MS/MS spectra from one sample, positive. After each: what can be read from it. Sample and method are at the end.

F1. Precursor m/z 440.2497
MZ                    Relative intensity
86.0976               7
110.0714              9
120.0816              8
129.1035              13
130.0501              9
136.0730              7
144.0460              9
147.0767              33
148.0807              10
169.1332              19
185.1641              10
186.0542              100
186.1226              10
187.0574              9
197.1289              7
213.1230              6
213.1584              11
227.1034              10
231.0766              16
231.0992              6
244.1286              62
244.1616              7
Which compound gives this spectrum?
Best ion formula, uncertain: C20H34N5O6+. This scan alone may not settle the call. Retention time: 3.1 min.
Assigned peaks: 244.1286 C10H18N3O4+ | 231.0766 C12H11N2O3+ | 227.1034 C10H15N2O4+ | 213.1230 C10H17N2O3+ | 197.1289 C10H17N2O2+ | 186.1226 C8H16N3O2+ | 186.0542 C11H8NO2+ | 185.1641 C10H21N2O+ | 169.1332 C9H17N2O+ | 147.0767 C5H11N2O3+ | 144.0460 C9H6NO+ | 130.0501 C5H8NO3+ | 129.1035 C6H13N2O+ | 120.0816 C8H10N+ | 110.0714 C5H8N3+ | 86.0976 C5H12N+

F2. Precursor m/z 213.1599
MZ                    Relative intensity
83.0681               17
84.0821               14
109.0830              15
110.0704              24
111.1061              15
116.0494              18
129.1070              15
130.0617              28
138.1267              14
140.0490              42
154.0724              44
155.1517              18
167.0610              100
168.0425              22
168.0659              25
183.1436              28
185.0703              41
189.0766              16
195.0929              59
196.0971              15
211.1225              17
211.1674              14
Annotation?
The ion is C11H21N2O2+. This scan alone may not settle the call. Much of the strong signal is not assigned to this ion. Retention time: 3.1 min.

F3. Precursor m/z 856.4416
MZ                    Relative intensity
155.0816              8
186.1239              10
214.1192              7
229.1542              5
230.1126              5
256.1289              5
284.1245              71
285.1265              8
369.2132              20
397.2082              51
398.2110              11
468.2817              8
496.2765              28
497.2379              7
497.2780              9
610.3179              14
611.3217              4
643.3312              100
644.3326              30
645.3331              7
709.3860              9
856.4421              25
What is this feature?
C37H62N9O14+; most likely C37H61N9O14 as [M+H]+. No structure assigned. Likely class: Carboxylic acids and derivatives. Retention time: 3.1 min.
Candidates for C37H61N9O14 [M+H]+, with the chance of each: CCC(C)C(NC(=O)C(CCC(=O)O)NC(=O)CNC(=O)C1CCCN1C(=O)C(NC(=O)C(N)CC(N)=O)C(C)C)C(=O)NC(C(=O)NC(CCC(=O)O)C(=O)O)C(C)C (in silico), p=0.07 | CC(C)CC(NC(=O)C(CCC(=O)O)NC(=O)CNC(=O)C1CCCN1C(=O)C(NC(=O)C(N)CC(N)=O)C(C)C)C(=O)NC(C(=O)NC(CCC(=O)O)C(=O)O)C(C)C (in silico), p=0.04 | something else, p=0.89
Assigned peaks: 856.4421 C37H62N9O14+ (precursor) | 214.1192 C9H16N3O3+ | 186.1239 C8H16N3O2+ | 155.0816 C7H11N2O2+

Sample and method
Source given for the study: environmental samples
Instrument: maXis
Preparation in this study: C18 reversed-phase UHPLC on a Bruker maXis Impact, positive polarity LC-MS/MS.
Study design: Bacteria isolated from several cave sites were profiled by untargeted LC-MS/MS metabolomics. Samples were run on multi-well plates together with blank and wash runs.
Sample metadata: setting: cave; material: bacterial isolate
Study: Cave Bacteria Metabolic Profiling
Accession: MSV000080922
